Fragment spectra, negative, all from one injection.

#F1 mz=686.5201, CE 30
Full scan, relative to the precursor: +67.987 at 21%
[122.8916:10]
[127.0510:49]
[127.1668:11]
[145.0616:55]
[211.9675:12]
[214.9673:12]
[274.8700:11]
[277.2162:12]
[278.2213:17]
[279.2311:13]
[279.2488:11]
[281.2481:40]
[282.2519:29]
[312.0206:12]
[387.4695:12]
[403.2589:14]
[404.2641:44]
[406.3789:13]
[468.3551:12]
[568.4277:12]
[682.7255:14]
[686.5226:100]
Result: Ion C41H69N2O6-, likely [M-H]- of C41H70N2O6; structure open. The selected precursor is its M+1 isotope peak. Estimated probability 0.77. Eluted at 578 s.

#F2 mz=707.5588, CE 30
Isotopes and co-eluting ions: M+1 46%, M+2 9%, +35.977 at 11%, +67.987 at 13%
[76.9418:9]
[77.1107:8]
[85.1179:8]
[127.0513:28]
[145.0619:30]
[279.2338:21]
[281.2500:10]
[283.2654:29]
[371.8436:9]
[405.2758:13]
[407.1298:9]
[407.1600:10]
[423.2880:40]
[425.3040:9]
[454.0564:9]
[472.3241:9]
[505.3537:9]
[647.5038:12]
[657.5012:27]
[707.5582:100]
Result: Best ion formula, uncertain: C41H75N2O7-. Estimated probability 0.73. Eluted at 574 s.
Annotated peaks: m/z 707.5582 precursor; m/z 657.5012 C40H67NO6-•; m/z 647.5038 C38H67N2O6- (loss of C3H8O); m/z 505.3537 C30H49O6-; m/z 425.3040 C23H41N2O5-; m/z 423.2880 C23H39N2O5-; m/z 405.2758 C23H37N2O4-; m/z 283.2654 C18H35O2-; m/z 281.2500 C18H33O2-; m/z 279.2338 C18H31O2-; m/z 145.0619 C5H9N2O3-; m/z 127.0513 C5H7N2O2-

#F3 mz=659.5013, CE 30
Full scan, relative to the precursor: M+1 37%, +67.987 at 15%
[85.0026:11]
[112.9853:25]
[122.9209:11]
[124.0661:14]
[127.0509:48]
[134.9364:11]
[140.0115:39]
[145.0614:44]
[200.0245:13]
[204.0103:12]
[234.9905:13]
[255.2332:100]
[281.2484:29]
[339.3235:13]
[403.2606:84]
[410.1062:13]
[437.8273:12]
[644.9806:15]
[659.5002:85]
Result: Best ion formula, uncertain: C39H67N2O6-. Estimated probability 0.75. Eluted at 576 s.
Annotated peaks: m/z 659.5002 precursor; m/z 403.2606 C23H35N2O4-; m/z 281.2484 C18H33O2-; m/z 255.2332 C16H31O2-; m/z 145.0614 C5H9N2O3-; m/z 140.0115 C6H4O4-•; m/z 127.0509 C5H7N2O2-

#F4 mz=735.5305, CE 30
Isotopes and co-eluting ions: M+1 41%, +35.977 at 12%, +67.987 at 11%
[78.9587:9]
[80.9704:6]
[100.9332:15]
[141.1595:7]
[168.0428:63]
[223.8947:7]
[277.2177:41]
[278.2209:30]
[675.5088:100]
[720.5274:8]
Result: Best ion formula, uncertain: C38H76N2O9P-. Estimated probability 0.72. Eluted at 573 s.
Annotated peaks: m/z 675.5088 C36H72N2O7P- (loss of C2H4O2); m/z 277.2177 C18H29O2-; m/z 168.0428 C4H11NO4P-; m/z 78.9587 O3P-

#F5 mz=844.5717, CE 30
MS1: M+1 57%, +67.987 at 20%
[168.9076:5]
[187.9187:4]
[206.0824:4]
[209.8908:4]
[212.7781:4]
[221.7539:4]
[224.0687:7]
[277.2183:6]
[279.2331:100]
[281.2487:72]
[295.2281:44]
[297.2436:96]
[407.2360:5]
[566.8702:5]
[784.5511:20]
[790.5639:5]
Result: Likely the lipid PC 36:3;O (C44H82NO9P, [M+HCOO]-). Estimated probability 0.87. Eluted at 568 s.
Annotated peaks: m/z 790.5639 C42H81NO10P- (loss of C3H2O); m/z 784.5511 C43H79NO9P- (loss of C2H4O2); m/z 407.2360 C23H36O4P-; m/z 297.2436 C18H33O3-; m/z 295.2281 C18H31O3-; m/z 281.2487 C18H33O2-; m/z 279.2331 C18H31O2-; m/z 277.2183 C18H29O2-; m/z 224.0687 C7H15NO5P-

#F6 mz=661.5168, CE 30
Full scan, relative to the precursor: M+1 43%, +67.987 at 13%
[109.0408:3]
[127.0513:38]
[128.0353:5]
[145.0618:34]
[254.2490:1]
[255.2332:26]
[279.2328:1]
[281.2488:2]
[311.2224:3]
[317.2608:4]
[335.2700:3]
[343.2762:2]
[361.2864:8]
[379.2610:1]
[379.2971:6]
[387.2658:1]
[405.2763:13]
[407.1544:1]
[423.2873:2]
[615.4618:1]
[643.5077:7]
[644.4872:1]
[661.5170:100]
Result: Best ion formula, uncertain: C39H69N2O6-. Estimated probability 0.74. Eluted at 577 s.
Annotated peaks: m/z 661.5170 precursor; m/z 643.5077 C39H67N2O5- (loss of H2O); m/z 423.2873 C23H39N2O5-; m/z 405.2763 C23H37N2O4-; m/z 379.2971 C22H39N2O3-; m/z 361.2864 C22H37N2O2-; m/z 343.2762 C22H35N2O-; m/z 335.2700 C20H35N2O2-; m/z 317.2608 C20H33N2O-; m/z 311.2224 C18H31O4-; m/z 281.2488 C18H33O2-; m/z 255.2332 C16H31O2-; m/z 145.0618 C5H9N2O3-; m/z 128.0353 C5H6NO3-; m/z 127.0513 C5H7N2O2-; m/z 109.0408 C5H5N2O-

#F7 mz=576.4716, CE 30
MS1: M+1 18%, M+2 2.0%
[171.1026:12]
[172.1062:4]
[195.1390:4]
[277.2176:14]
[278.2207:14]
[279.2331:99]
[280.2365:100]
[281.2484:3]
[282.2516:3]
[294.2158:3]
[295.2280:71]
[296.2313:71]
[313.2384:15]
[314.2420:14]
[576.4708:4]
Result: The ion is C36H63O5-. Class: Fatty Acyls. The selected precursor is its M+1 isotope peak. Estimated probability 0.98. Eluted at 571 s.

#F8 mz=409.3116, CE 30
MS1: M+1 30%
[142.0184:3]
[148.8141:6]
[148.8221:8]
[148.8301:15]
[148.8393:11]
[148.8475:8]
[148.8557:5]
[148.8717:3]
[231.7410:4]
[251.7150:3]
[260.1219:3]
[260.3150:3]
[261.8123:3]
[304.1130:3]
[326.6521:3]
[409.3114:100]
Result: Best ion formula, uncertain: C28H41O2-. This scan alone may not settle the call. Eluted at 567 s.

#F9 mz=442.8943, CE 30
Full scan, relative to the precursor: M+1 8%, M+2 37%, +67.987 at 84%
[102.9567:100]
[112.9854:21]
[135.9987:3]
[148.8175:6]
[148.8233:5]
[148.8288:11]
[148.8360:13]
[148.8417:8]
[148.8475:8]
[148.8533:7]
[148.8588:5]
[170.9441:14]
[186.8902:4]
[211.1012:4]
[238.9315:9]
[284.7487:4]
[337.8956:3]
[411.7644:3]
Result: Reads as inorganic or metal-containing ion. Estimated probability 0.80. Eluted at 573 s.

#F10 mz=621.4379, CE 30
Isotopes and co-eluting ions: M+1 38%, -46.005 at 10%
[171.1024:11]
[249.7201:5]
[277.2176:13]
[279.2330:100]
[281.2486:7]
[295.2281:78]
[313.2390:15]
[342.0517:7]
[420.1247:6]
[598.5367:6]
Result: The ion is C36H61O8-. This scan alone may not settle the call. Estimated probability 0.90. Eluted at 569 s.
Annotated peaks: m/z 313.2390 C18H33O4-; m/z 295.2281 C18H31O3-; m/z 281.2486 C18H33O2-; m/z 279.2330 C18H31O2-; m/z 277.2176 C18H29O2-; m/z 171.1024 C9H15O3-

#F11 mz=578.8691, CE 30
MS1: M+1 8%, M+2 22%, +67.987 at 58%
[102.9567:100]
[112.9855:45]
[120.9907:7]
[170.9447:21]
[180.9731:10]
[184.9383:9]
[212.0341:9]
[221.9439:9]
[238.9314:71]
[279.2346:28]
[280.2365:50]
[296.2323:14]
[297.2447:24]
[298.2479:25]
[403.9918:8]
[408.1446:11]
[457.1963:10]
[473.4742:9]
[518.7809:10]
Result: Reads as salt cluster ion (C8H8O16ClNa8-). Estimated probability 0.88. Eluted at 578 s.

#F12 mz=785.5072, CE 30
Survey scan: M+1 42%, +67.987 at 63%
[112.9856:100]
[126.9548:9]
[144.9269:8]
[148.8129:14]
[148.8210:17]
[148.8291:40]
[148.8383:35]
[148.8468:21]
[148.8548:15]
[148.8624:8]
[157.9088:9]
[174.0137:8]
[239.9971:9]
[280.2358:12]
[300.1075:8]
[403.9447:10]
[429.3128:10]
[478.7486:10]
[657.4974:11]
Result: Best ion formula, uncertain: C40H72F3O11-. Another ion of the same compound would help confirm this. Much of the strong signal is not assigned to this ion. Eluted at 575 s.

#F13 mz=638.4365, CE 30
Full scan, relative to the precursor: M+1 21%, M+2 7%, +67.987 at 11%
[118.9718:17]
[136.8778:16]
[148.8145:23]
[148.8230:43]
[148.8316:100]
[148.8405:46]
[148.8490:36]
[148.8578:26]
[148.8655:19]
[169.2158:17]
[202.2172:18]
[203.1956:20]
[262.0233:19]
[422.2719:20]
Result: Best ion formula, uncertain: C36H61O9-. The selected precursor is its M+1 isotope peak. Eluted at 571 s.

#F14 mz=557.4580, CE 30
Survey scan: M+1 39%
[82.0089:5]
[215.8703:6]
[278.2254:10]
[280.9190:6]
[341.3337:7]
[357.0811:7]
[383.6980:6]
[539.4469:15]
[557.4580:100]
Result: Best ion formula, uncertain: C36H61O4-. Eluted at 576 s.

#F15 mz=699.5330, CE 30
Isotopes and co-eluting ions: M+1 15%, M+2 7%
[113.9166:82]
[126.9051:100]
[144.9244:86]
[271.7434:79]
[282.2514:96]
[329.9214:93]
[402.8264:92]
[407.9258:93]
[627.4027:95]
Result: Reads as inorganic or metal-containing ion. Estimated probability 0.65. Eluted at 567 s.

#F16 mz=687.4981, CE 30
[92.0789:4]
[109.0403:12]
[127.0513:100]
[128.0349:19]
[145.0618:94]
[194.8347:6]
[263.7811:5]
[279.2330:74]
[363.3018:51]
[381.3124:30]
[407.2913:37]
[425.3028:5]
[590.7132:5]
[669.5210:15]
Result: Formula candidates: C40H67N2O7- (81% of fragment height); C37H71N2O7S- (81% of fragment height). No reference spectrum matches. The spectrum may be mixed. Eluted at 574 s.

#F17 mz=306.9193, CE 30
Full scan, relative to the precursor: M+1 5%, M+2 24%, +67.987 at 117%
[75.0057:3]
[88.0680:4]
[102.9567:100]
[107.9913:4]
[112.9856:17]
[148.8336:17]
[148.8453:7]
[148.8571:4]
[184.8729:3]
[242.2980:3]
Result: Reads as inorganic or metal-containing ion. Estimated probability 0.80. Eluted at 576 s.

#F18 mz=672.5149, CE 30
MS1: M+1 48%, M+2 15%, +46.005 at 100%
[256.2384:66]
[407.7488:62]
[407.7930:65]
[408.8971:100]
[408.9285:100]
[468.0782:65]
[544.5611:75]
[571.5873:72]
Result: Best ion formula, uncertain: C38H71O9-. The selected precursor is its M+1 isotope peak. Eluted at 567 s.

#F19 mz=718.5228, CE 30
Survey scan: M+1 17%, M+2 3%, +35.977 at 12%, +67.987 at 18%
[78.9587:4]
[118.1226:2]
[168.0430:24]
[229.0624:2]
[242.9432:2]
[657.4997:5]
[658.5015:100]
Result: Best ion formula, uncertain: C38H74N2O8P-. The selected precursor is its M+1 isotope peak. Eluted at 576 s.

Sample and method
Species: Helicoverpa armigera
Instrument: Thermo Fusion Tribrid Orbitrap
Medium: artificial diet
Time: mid response (12-24 h)
Method: negative mode
Material: whole larvae
Treatment: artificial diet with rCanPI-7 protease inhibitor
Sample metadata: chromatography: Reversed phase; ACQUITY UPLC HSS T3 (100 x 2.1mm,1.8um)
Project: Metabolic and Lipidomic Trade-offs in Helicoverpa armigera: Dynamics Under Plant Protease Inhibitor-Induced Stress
